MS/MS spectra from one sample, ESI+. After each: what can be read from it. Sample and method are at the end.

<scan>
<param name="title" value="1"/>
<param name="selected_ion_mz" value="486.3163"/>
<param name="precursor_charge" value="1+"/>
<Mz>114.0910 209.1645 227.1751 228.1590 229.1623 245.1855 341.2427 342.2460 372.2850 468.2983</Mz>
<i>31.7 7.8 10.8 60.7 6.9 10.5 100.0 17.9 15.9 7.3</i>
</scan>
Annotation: [M+H]+ of C24H43N3O7; best candidate, uncertain: O=C(O)CCCCCNC(=O)CCCCCNC(=O)CCCCCNC(=O)CCCCC(=O)O. It comes off at 4.3 min.
Possible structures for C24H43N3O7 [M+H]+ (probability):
- O=C(O)CCCCCNC(=O)CCCCCNC(=O)CCCCCNC(=O)CCCCC(=O)O 69%
- something else 31%
Peak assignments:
- m/z 114.0910 C6H12NO+
- m/z 209.1645 C12H21N2O+
- m/z 227.1751 C12H23N2O2+
- m/z 228.1590 C12H22NO3+
- m/z 245.1855 C12H25N2O3+
- m/z 341.2427 C18H33N2O4+ (C6H11NO3 lost)
- m/z 372.2850 C19H38N3O4+ (C5H6O3 lost)

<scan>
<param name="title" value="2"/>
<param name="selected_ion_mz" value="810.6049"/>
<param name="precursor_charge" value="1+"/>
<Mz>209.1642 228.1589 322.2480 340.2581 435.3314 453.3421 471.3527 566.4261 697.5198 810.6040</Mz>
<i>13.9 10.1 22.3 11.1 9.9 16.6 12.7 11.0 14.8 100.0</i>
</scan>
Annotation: C42H80N7O8+; most likely C42H79N7O8 as [M+H]+. No structure assigned. It comes off at 4.3 min.
Possible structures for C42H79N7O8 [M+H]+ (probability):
- NCCCCCC(=O)NCCCCCC(=O)NCCCCCC(=O)NCCCCCC(=O)NCCCCCC(=O)NCCCCCC(=O)NCCCCCC(=O)O (in silico) 17%
- something else 83%
Peak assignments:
- m/z 209.1642 C12H21N2O+
- m/z 228.1589 C12H22NO3+
- m/z 322.2480 C18H32N3O2+
- m/z 340.2581 C18H34N3O3+
- m/z 471.3527 C24H47N4O5+
- m/z 566.4261 C30H56N5O5+
- m/z 697.5198 C36H69N6O7+ (C6H11NO lost)
- m/z 810.6040 C42H80N7O8+ (precursor)

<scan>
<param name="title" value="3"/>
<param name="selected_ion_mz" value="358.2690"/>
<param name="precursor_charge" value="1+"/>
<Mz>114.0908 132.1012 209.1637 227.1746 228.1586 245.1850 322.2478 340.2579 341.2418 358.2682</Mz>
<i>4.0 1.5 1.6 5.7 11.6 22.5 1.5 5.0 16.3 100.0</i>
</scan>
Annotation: Likely 6-[6-(6-aminohexanoylamino)hexanoylamino]hexanoic acid, NCCCCCC(=O)NCCCCCC(=O)NCCCCCC(=O)O (C18H35N3O4, [M+H]+). It comes off at 1.3 min.
Possible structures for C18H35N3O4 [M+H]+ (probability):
- 6-[6-(6-aminohexanoylamino)hexanoylamino]hexanoic acid, NCCCCCC(=O)NCCCCCC(=O)NCCCCCC(=O)O 78%
- something else 22%
Peak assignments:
- m/z 114.0908 C6H12NO+ (piece *C(=O)CCCCCN)
- m/z 132.1012 C6H14NO2+ (piece *NCCCCCC(=O)O)
- m/z 209.1637 C12H21N2O+ (C6H15NO3 lost)
- m/z 227.1746 C12H23N2O2+ (piece *C(=O)CCCCCNC(=O)CCCCCN)
- m/z 228.1586 C12H22NO3+ (piece *CCCCCC(=O)NCCCCCC(=O)O)
- m/z 245.1850 C12H25N2O3+ (piece *NCCCCCC(=O)NCCCCCC(=O)O)
- m/z 322.2478 C18H32N3O2+ (2 H2O lost)
- m/z 340.2579 C18H34N3O3+ (H2O lost)
- m/z 341.2418 C18H33N2O4+ (NH3 lost)
- m/z 358.2682 C18H36N3O4+ (precursor)

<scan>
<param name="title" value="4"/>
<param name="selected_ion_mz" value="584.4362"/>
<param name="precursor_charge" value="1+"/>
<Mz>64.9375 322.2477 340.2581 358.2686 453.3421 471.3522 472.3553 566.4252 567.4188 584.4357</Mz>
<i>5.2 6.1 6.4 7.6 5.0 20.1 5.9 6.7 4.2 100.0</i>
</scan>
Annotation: Likely NCCCCCC(=O)NCCCCCC(=O)NCCCCCC(=O)NCCCCCC(=O)NCCCCCC(=O)O (C30H57N5O6, [M+H]+). It comes off at 3.6 min.
Possible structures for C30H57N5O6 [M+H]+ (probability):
- NCCCCCC(=O)NCCCCCC(=O)NCCCCCC(=O)NCCCCCC(=O)NCCCCCC(=O)O 74%
- something else 26%
Peak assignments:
- m/z 322.2477 C18H32N3O2+
- m/z 340.2581 C18H34N3O3+ (piece *C(=O)CCCCCNC(=O)CCCCCNC(=O)CCCCCN)
- m/z 358.2686 C18H36N3O4+ (piece *NCCCCCC(=O)NCCCCCC(=O)NCCCCCC(=O)O)
- m/z 453.3421 C24H45N4O4+ (piece *C(=O)CCCCCNC(=O)CCCCCNC(=O)CCCCCNC(=O)CCCCCN)
- m/z 471.3522 C24H47N4O5+ (piece *NCCCCCC(=O)NCCCCCC(=O)NCCCCCC(=O)NCCCCCC(=O)O)
- m/z 566.4252 C30H56N5O5+ (H2O lost)
- m/z 584.4357 C30H58N5O6+ (precursor)

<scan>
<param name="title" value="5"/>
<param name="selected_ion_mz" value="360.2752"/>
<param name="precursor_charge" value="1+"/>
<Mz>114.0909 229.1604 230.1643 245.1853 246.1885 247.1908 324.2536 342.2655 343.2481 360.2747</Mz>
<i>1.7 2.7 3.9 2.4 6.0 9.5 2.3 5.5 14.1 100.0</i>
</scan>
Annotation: Precursor loses NH3 to 343.2481, 2 H2O to 324.2536. By mass alone: 114.0909 C6H12NO+. It comes off at 3.0 min.

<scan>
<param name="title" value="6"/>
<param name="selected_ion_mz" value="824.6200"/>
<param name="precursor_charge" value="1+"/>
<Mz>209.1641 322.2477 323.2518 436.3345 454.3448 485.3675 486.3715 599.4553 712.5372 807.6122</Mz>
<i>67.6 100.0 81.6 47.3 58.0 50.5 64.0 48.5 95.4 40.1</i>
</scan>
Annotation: Unknown. It comes off at 4.7 min.

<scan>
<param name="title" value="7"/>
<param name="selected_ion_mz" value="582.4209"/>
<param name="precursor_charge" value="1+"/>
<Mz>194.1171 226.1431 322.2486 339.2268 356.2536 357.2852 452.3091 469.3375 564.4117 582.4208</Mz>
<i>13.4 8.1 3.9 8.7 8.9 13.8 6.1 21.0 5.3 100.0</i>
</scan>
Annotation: C30H56N5O6+; most likely C30H55N5O6 as [M+H]+. No structure assigned. It comes off at 3.6 min.
Peak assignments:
- m/z 194.1171 C11H16NO2+
- m/z 226.1431 C12H20NO3+
- m/z 322.2486 C18H32N3O2+
- m/z 339.2268 C18H31N2O4+
- m/z 356.2536 C18H34N3O4+
- m/z 357.2852 C18H37N4O3+
- m/z 452.3091 C24H42N3O5+ (C6H14N2O lost)
- m/z 469.3375 C24H45N4O5+ (C6H11NO lost)
- m/z 564.4117 C30H54N5O5+ (H2O lost)
- m/z 582.4208 C30H56N5O6+ (precursor)

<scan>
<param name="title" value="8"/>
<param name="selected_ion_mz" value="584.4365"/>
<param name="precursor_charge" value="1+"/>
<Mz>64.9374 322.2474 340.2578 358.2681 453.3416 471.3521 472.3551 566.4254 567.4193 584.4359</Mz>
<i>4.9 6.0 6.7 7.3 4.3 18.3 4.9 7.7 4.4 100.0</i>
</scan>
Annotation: Likely NCCCCCC(=O)NCCCCCC(=O)NCCCCCC(=O)NCCCCCC(=O)NCCCCCC(=O)O (C30H57N5O6, [M+H]+). It comes off at 0.7 min.
Possible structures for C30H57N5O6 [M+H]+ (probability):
- NCCCCCC(=O)NCCCCCC(=O)NCCCCCC(=O)NCCCCCC(=O)NCCCCCC(=O)O 74%
- something else 26%
Peak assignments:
- m/z 322.2474 C18H32N3O2+
- m/z 340.2578 C18H34N3O3+ (piece *C(=O)CCCCCNC(=O)CCCCCNC(=O)CCCCCN)
- m/z 358.2681 C18H36N3O4+ (piece *NCCCCCC(=O)NCCCCCC(=O)NCCCCCC(=O)O)
- m/z 453.3416 C24H45N4O4+ (piece *C(=O)CCCCCNC(=O)CCCCCNC(=O)CCCCCNC(=O)CCCCCN)
- m/z 471.3521 C24H47N4O5+ (piece *NCCCCCC(=O)NCCCCCC(=O)NCCCCCC(=O)NCCCCCC(=O)O)
- m/z 566.4254 C30H56N5O5+ (H2O lost)
- m/z 584.4359 C30H58N5O6+ (precursor)

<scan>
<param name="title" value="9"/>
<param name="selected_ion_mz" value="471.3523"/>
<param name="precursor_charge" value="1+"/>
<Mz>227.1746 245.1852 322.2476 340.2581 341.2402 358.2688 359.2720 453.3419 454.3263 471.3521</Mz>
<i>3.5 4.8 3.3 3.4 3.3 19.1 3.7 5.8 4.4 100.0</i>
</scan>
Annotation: [M+H]+ of C24H46N4O5; best candidate, uncertain: NCCCCCC(=O)NCCCCCC(=O)NCCCCCC(=O)NCCCCCC(=O)O. It comes off at 2.1 min.
Possible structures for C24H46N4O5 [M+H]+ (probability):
- NCCCCCC(=O)NCCCCCC(=O)NCCCCCC(=O)NCCCCCC(=O)O 67%
- something else 33%
Peak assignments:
- m/z 227.1746 C12H23N2O2+
- m/z 245.1852 C12H25N2O3+
- m/z 322.2476 C18H32N3O2+ (C6H15NO3 lost)
- m/z 340.2581 C18H34N3O3+ (C6H13NO2 lost)
- m/z 358.2688 C18H36N3O4+ (C6H11NO lost)
- m/z 453.3419 C24H45N4O4+ (H2O lost)
- m/z 454.3263 C24H44N3O5+ (NH3 lost)
- m/z 471.3521 C24H47N4O5+ (precursor)

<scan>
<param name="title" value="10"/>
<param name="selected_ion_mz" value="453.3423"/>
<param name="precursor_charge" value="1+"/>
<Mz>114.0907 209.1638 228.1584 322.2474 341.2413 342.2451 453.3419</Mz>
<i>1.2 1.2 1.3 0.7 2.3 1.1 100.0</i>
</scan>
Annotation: Ion formula probably C24H45N4O4+. It comes off at 3.4 min.
Peak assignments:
- m/z 114.0907 C6H12NO+
- m/z 209.1638 C12H21N2O+
- m/z 228.1584 C12H22NO3+
- m/z 322.2474 C18H32N3O2+ (C6H13NO2 lost)
- m/z 341.2413 C18H33N2O4+ (C6H12N2 lost)
- m/z 453.3419 C24H45N4O4+ (precursor)

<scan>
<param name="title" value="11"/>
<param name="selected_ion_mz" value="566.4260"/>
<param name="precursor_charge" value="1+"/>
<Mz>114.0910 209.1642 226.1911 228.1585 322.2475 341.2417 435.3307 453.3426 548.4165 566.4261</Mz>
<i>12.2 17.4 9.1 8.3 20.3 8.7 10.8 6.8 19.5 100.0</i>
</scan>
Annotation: [M+H]+ of C30H55N5O5; best candidate, uncertain: O=C1CCCCCNC(=O)CCCCCNC(=O)CCCCCNC(=O)CCCCCNC(=O)CCCCCN1. It comes off at 4.8 min.
Possible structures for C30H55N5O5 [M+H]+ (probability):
- O=C1CCCCCNC(=O)CCCCCNC(=O)CCCCCNC(=O)CCCCCNC(=O)CCCCCN1 55%
- something else 45%
Peak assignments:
- m/z 114.0910 C6H12NO+
- m/z 209.1642 C12H21N2O+
- m/z 226.1911 C12H24N3O+
- m/z 228.1585 C12H22NO3+
- m/z 322.2475 C18H32N3O2+
- m/z 341.2417 C18H33N2O4+
- m/z 435.3307 C24H43N4O3+ (C6H13NO2 lost)
- m/z 453.3426 C24H45N4O4+ (C6H11NO lost)
- m/z 548.4165 C30H54N5O4+ (H2O lost)
- m/z 566.4261 C30H56N5O5+ (precursor)

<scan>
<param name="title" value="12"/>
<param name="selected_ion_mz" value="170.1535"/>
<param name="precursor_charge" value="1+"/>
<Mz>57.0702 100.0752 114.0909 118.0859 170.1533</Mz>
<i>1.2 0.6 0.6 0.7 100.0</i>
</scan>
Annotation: C10H20NO+; most likely C10H19NO as [M+H]+. No structure assigned. It comes off at 2.5 min.
Peak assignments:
- m/z 57.0702 C4H9+ (C6H11NO lost)
- m/z 100.0752 C5H10NO+ (C5H10 lost)
- m/z 114.0909 C6H12NO+ (C4H8 lost)
- m/z 170.1533 C10H20NO+ (precursor)

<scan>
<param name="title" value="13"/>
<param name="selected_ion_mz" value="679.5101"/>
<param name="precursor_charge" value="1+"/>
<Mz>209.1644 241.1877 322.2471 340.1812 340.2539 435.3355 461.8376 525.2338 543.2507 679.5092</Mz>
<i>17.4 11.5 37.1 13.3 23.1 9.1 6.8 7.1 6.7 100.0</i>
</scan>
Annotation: Ion formula probably C36H67N6O6+. Another ion of the same compound would help confirm this. It comes off at 3.3 min.
Peak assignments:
- m/z 209.1644 C12H21N2O+
- m/z 322.2471 C18H32N3O2+
- m/z 340.1812 C25H24O+•
- m/z 340.2539 C13H34N5O5+
- m/z 679.5092 C36H67N6O6+ (precursor)

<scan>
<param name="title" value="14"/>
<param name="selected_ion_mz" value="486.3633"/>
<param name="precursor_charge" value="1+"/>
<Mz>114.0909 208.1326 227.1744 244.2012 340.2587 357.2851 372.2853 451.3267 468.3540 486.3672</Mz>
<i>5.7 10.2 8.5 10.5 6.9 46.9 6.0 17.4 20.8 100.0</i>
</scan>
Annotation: Precursor loses H2O + NH3 to 451.3267. By mass alone: 114.0909 C6H12NO+. It comes off at 2.9 min.

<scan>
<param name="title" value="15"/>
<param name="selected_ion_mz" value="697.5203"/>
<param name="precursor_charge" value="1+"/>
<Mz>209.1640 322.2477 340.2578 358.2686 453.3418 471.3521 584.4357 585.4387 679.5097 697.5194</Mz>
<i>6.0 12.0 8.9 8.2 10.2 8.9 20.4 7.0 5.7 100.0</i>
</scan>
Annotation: Likely NCCCCCC(=O)NCCCCCC(=O)NCCCCCC(=O)NCCCCCC(=O)NCCCCCC(=O)NCCCCCC(=O)O (C36H68N6O7, [M+H]+). It comes off at 4.1 min.
Possible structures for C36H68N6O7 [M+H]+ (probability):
- NCCCCCC(=O)NCCCCCC(=O)NCCCCCC(=O)NCCCCCC(=O)NCCCCCC(=O)NCCCCCC(=O)O 77%
- something else 23%
Peak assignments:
- m/z 209.1640 C12H21N2O+
- m/z 322.2477 C18H32N3O2+
- m/z 340.2578 C18H34N3O3+ (piece *C(=O)CCCCCNC(=O)CCCCCNC(=O)CCCCCN)
- m/z 358.2686 C18H36N3O4+ (piece *NCCCCCC(=O)NCCCCCC(=O)NCCCCCC(=O)O)
- m/z 453.3418 C24H45N4O4+ (piece *C(=O)CCCCCNC(=O)CCCCCNC(=O)CCCCCNC(=O)CCCCCN)
- m/z 471.3521 C24H47N4O5+ (piece *NCCCCCC(=O)NCCCCCC(=O)NCCCCCC(=O)NCCCCCC(=O)O)
- m/z 584.4357 C30H58N5O6+ (C6H11NO lost)
- m/z 679.5097 C36H67N6O6+ (H2O lost)
- m/z 697.5194 C36H69N6O7+ (precursor)

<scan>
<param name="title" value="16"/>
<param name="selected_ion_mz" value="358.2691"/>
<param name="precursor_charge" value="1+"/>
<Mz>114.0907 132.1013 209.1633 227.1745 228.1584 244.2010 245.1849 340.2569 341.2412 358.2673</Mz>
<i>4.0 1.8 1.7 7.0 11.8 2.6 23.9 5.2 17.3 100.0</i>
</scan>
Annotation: Likely 6-[6-(6-aminohexanoylamino)hexanoylamino]hexanoic acid, NCCCCCC(=O)NCCCCCC(=O)NCCCCCC(=O)O (C18H35N3O4, [M+H]+). It comes off at 1.7 min.
Possible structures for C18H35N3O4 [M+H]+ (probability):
- 6-[6-(6-aminohexanoylamino)hexanoylamino]hexanoic acid, NCCCCCC(=O)NCCCCCC(=O)NCCCCCC(=O)O 77%
- something else 23%
Peak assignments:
- m/z 114.0907 C6H12NO+ (piece *C(=O)CCCCCN)
- m/z 132.1013 C6H14NO2+ (piece *NCCCCCC(=O)O)
- m/z 209.1633 C12H21N2O+ (C6H15NO3 lost)
- m/z 227.1745 C12H23N2O2+ (piece *C(=O)CCCCCNC(=O)CCCCCN)
- m/z 228.1584 C12H22NO3+ (piece *CCCCCC(=O)NCCCCCC(=O)O)
- m/z 244.2010 C12H26N3O2+ (piece *NC(=O)CCCCCNC(=O)CCCCCN)
- m/z 245.1849 C12H25N2O3+ (piece *NCCCCCC(=O)NCCCCCC(=O)O)
- m/z 340.2569 C18H34N3O3+ (H2O lost)
- m/z 341.2412 C18H33N2O4+ (NH3 lost)
- m/z 358.2673 C18H36N3O4+ (precursor)

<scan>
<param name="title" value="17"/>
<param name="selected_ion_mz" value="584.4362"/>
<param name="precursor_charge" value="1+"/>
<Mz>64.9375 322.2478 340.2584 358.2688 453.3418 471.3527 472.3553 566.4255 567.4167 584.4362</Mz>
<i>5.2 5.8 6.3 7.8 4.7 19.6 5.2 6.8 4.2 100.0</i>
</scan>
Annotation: Likely NCCCCCC(=O)NCCCCCC(=O)NCCCCCC(=O)NCCCCCC(=O)NCCCCCC(=O)O (C30H57N5O6, [M+H]+). It comes off at 2.6 min.
Possible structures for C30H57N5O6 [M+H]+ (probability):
- NCCCCCC(=O)NCCCCCC(=O)NCCCCCC(=O)NCCCCCC(=O)NCCCCCC(=O)O 74%
- something else 26%
Peak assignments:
- m/z 322.2478 C18H32N3O2+
- m/z 340.2584 C18H34N3O3+ (piece *C(=O)CCCCCNC(=O)CCCCCNC(=O)CCCCCN)
- m/z 358.2688 C18H36N3O4+ (piece *NCCCCCC(=O)NCCCCCC(=O)NCCCCCC(=O)O)
- m/z 453.3418 C24H45N4O4+ (piece *C(=O)CCCCCNC(=O)CCCCCNC(=O)CCCCCNC(=O)CCCCCN)
- m/z 471.3527 C24H47N4O5+ (piece *NCCCCCC(=O)NCCCCCC(=O)NCCCCCC(=O)NCCCCCC(=O)O)
- m/z 566.4255 C30H56N5O5+ (H2O lost)
- m/z 584.4362 C30H58N5O6+ (precursor)

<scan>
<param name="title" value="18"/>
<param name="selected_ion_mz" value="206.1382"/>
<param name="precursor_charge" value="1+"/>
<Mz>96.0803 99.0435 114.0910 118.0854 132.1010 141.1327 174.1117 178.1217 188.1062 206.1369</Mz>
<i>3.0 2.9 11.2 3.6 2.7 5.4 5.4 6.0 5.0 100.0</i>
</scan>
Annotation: Ion formula probably C9H20NO4+. It comes off at 0.6 min.
Peak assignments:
- m/z 96.0803 C6H10N+ (C3H10O4 lost)
- m/z 99.0435 C5H7O2+ (C4H13NO2 lost)
- m/z 114.0910 C6H12NO+ (C3H8O3 lost)
- m/z 118.0854 C5H12NO2+ (C4H8O2 lost)
- m/z 132.1010 C6H14NO2+ (C3H6O2 lost)
- m/z 174.1117 C8H16NO3+ (CH4O lost)
- m/z 206.1369 C9H20NO4+ (precursor)

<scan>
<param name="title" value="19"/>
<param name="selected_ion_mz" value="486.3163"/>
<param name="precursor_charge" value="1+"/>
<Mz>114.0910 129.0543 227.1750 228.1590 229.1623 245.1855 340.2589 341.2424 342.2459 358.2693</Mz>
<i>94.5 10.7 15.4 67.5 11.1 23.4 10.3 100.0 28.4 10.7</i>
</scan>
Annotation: [M+H]+ of C24H43N3O7; best candidate, uncertain: O=C(O)CCCCCNC(=O)CCCCCNC(=O)CCCCCNC(=O)CCCCC(=O)O. Class: Carboxylic acids and derivatives. It comes off at 4.7 min.
Possible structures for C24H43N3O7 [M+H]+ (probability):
- O=C(O)CCCCCNC(=O)CCCCCNC(=O)CCCCCNC(=O)CCCCC(=O)O 69%
- something else 31%
Peak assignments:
- m/z 114.0910 C6H12NO+
- m/z 129.0543 C6H9O3+
- m/z 227.1750 C12H23N2O2+
- m/z 228.1590 C12H22NO3+
- m/z 245.1855 C12H25N2O3+
- m/z 340.2589 C18H34N3O3+ (C6H10O4 lost)
- m/z 341.2424 C18H33N2O4+ (C6H11NO3 lost)
- m/z 358.2693 C18H36N3O4+ (C6H8O3 lost)

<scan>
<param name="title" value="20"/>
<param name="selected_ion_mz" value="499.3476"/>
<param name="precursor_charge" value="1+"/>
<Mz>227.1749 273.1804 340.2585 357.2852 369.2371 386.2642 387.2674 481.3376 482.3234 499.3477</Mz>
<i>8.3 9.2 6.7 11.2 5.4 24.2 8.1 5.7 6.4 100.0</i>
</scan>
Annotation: C25H47N4O6+; most likely C25H46N4O6 as [M+H]+. No structure assigned. Class: Carboxylic acids and derivatives. It comes off at 3.5 min.
Peak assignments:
- m/z 227.1749 C12H23N2O2+
- m/z 273.1804 C13H25N2O4+
- m/z 340.2585 C18H34N3O3+ (C7H13NO3 lost)
- m/z 357.2852 C18H37N4O3+ (C7H10O3 lost)
- m/z 369.2371 C19H33N2O5+ (C6H14N2O lost)
- m/z 386.2642 C19H36N3O5+ (C6H11NO lost)
- m/z 481.3376 C25H45N4O5+ (H2O lost)
- m/z 499.3477 C25H47N4O6+ (precursor)

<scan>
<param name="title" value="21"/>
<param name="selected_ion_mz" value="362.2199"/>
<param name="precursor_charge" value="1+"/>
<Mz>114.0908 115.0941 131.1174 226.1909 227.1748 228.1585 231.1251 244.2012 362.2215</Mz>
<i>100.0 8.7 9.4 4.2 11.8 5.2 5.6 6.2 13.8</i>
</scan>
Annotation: By mass alone: 131.1174 C6H15N2O+, 114.0908 C6H12NO+. Tentative formulas, best first: C16H33N3O4P+ 0.31; C17H33ClN3O3+ 0.15. It comes off at 4.5 min.

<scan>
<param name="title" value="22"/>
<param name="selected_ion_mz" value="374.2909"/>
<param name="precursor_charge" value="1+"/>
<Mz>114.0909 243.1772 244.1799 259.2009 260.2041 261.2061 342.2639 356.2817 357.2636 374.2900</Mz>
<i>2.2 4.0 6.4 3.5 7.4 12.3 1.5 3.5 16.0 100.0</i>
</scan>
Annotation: Precursor loses NH3 to 357.2636. By mass alone: 114.0909 C6H12NO+. It comes off at 3.1 min.

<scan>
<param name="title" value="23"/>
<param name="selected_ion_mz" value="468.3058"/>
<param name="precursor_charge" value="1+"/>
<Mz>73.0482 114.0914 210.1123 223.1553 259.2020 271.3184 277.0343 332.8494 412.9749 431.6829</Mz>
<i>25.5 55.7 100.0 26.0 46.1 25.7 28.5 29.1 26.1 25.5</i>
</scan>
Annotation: Composition C24H42N3O6+; not identified further. This scan alone may not settle the call. It comes off at 5.0 min.

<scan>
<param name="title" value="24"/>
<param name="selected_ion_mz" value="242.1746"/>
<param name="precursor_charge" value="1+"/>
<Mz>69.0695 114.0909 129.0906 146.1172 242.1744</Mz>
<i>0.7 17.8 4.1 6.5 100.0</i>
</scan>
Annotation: C13H24NO3+; most likely C13H23NO3 as [M+H]+. No structure assigned. It comes off at 2.9 min.
Peak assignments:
- m/z 69.0695 C5H9+ (C8H15NO3 lost)
- m/z 114.0909 C6H12NO+ (C7H12O2 lost)
- m/z 129.0906 C7H13O2+ (C6H11NO lost)
- m/z 146.1172 C7H16NO2+ (C6H8O lost)
- m/z 242.1744 C13H24NO3+ (precursor)

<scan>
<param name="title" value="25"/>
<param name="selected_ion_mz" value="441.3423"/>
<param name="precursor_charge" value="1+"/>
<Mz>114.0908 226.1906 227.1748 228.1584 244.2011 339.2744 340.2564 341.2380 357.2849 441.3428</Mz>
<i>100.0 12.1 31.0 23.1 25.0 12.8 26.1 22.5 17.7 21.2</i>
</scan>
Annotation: Ion formula probably C23H45N4O4+. It comes off at 4.6 min.
Peak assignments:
- m/z 114.0908 C6H12NO+
- m/z 226.1906 C12H24N3O+
- m/z 227.1748 C12H23N2O2+
- m/z 228.1584 C12H22NO3+
- m/z 244.2011 C12H26N3O2+ (C11H19NO2 lost)
- m/z 339.2744 C18H35N4O2+ (C5H10O2 lost)
- m/z 357.2849 C18H37N4O3+ (C5H8O lost)
- m/z 441.3428 C23H45N4O4+ (precursor)

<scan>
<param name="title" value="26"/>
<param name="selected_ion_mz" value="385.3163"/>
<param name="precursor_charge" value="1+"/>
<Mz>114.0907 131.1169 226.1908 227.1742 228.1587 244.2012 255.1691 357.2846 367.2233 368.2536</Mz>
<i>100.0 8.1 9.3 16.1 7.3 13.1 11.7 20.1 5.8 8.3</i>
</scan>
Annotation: Precursor loses C2H4 to 357.2846. By mass alone: 114.0907 C6H12NO+. Tentative formulas, best first: C20H41N4O3+ 0.29. It comes off at 3.2 min.

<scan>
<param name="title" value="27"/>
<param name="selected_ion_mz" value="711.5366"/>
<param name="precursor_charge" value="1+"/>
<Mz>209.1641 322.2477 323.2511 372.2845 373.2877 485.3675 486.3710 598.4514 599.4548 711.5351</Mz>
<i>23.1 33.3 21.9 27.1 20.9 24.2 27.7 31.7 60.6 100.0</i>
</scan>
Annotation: Unknown. It comes off at 4.5 min.

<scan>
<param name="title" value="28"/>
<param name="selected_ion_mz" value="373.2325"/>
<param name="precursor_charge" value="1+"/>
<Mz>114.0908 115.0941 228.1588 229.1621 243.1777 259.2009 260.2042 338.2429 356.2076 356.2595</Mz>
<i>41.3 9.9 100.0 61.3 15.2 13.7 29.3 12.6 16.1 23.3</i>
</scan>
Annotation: C18H33N2O6+; most likely C18H32N2O6 as [M+H]+. No structure assigned. It comes off at 3.9 min.

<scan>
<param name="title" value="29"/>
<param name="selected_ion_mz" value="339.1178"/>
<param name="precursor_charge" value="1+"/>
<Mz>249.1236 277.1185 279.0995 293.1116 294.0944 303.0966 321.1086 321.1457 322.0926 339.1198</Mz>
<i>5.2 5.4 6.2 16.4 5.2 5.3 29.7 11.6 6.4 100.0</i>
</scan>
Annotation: Precursor loses 2 H2O to 303.0966, CH2O2 to 293.1116. It comes off at 1.4 min.

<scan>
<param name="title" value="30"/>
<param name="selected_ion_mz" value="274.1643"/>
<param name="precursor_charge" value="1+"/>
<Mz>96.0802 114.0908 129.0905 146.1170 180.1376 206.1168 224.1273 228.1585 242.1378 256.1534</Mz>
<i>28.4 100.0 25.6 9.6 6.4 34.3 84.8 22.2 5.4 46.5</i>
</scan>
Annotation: Tentatively 6-[(6-methoxy-6-oxohexyl)amino]-6-oxohexanoic acid, COC(=O)CCCCCNC(=O)CCCCC(=O)O or a related isomer (C13H23NO5, [M+H]+). Class: Fatty Acyls. It comes off at 4.4 min.
Possible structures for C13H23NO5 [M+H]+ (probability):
- 6-[(6-methoxy-6-oxohexyl)amino]-6-oxohexanoic acid, COC(=O)CCCCCNC(=O)CCCCC(=O)O 17%
- O=C(O)CCCCCNC(=O)CCCCCC(=O)O (in silico) 4%
- something else 79%
Peak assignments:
- m/z 96.0802 C6H10N+ (C7H14O5 lost)
- m/z 114.0908 C6H12NO+ (C7H12O4 lost)
- m/z 129.0905 C7H13O2+ (C6H11NO3 lost)
- m/z 146.1170 C7H16NO2+ (C6H8O3 lost)
- m/z 180.1376 C11H18NO+ (C2H6O4 lost)
- m/z 206.1168 C12H16NO2+ (CH8O3 lost)
- m/z 224.1273 C12H18NO3+ (CH6O2 lost)
- m/z 228.1585 C12H22NO3+ (CH2O2 lost)
- m/z 242.1378 C12H20NO4+ (CH4O lost)
- m/z 256.1534 C13H22NO4+ (H2O lost)

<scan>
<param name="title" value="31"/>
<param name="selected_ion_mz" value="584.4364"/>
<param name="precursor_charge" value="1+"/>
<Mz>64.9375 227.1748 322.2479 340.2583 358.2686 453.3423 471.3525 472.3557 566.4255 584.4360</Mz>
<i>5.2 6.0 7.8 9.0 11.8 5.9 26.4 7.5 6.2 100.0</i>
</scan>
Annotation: Likely NCCCCCC(=O)NCCCCCC(=O)NCCCCCC(=O)NCCCCCC(=O)NCCCCCC(=O)O (C30H57N5O6, [M+H]+). It comes off at 4.1 min.
Possible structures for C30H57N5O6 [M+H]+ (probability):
- NCCCCCC(=O)NCCCCCC(=O)NCCCCCC(=O)NCCCCCC(=O)NCCCCCC(=O)O 74%
- something else 26%
Peak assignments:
- m/z 227.1748 C12H23N2O2+ (piece *C(=O)CCCCCNC(=O)CCCCCN)
- m/z 322.2479 C18H32N3O2+
- m/z 340.2583 C18H34N3O3+ (piece *C(=O)CCCCCNC(=O)CCCCCNC(=O)CCCCCN)
- m/z 358.2686 C18H36N3O4+ (piece *NCCCCCC(=O)NCCCCCC(=O)NCCCCCC(=O)O)
- m/z 453.3423 C24H45N4O4+ (piece *C(=O)CCCCCNC(=O)CCCCCNC(=O)CCCCCNC(=O)CCCCCN)
- m/z 471.3525 C24H47N4O5+ (piece *NCCCCCC(=O)NCCCCCC(=O)NCCCCCC(=O)NCCCCCC(=O)O)
- m/z 566.4255 C30H56N5O5+ (H2O lost)
- m/z 584.4360 C30H58N5O6+ (precursor)

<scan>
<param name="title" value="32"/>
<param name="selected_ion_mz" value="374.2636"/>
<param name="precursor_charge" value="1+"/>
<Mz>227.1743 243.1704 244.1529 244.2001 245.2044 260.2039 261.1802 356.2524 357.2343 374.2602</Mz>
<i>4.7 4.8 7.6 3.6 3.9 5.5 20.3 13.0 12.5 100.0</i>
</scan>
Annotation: Precursor loses H2O to 356.2524. It comes off at 2.2 min.

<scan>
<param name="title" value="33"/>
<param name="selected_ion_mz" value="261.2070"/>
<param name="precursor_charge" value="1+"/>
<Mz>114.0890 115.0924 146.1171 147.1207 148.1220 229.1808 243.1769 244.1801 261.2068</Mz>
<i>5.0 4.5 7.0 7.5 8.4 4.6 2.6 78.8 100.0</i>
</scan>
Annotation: Precursor loses NH3 to 244.1801. Tentative formulas, best first: C15H25N4+ 0.25. It comes off at 2.7 min.

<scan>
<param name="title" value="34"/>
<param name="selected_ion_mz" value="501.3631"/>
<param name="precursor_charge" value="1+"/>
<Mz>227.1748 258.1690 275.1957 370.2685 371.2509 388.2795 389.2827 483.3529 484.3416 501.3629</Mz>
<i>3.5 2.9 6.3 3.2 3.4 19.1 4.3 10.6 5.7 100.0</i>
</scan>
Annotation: Ion formula probably C25H49N4O6+. It comes off at 3.4 min.
Peak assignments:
- m/z 227.1748 C12H23N2O2+
- m/z 258.1690 C13H24NO4+
- m/z 275.1957 C13H27N2O4+
- m/z 370.2685 C19H36N3O4+ (C6H13NO2 lost)
- m/z 388.2795 C19H38N3O5+ (C6H11NO lost)
- m/z 483.3529 C25H47N4O5+ (H2O lost)
- m/z 501.3629 C25H49N4O6+ (precursor)

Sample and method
Source given for the study: environmental samples
Acquired on: Q Exactive
Sample metadata: setting: GOSHIP cruise, Pacific, deep water (>500 m); material: deep seawater dissolved organic matter
Data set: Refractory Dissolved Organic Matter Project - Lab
